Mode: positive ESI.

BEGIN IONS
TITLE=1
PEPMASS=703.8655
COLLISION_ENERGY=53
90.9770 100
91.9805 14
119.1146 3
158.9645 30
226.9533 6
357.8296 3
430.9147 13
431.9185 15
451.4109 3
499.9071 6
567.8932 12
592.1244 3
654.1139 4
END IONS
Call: Probably not a sample metabolite as such: salt cluster ion, C2H17NO17SNa15+. Elutes at 11.5 min.

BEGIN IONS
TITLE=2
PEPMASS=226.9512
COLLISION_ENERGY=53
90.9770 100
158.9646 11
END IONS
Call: Probably not a sample metabolite as such: salt cluster ion, C3HO4F3Na3+. This scan alone may not settle the call. Elutes at 11.6 min.

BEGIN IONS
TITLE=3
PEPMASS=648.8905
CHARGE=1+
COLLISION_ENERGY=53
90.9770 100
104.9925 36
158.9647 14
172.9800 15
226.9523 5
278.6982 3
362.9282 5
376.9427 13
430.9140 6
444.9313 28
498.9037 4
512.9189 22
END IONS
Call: Likely inorganic or metal-containing ion. Elutes at 11.5 min.

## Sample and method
Source: Rattus norvegicus
Acquired on: Thermo Q Exactive Orbitrap
Preparation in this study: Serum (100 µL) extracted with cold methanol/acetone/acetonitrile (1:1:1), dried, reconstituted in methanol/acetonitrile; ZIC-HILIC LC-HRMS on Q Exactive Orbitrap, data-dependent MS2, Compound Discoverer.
Treatment: vehicle (saline)
Material: serum
Time: 3 weeks treatment
Health: control (group housed)
Sample: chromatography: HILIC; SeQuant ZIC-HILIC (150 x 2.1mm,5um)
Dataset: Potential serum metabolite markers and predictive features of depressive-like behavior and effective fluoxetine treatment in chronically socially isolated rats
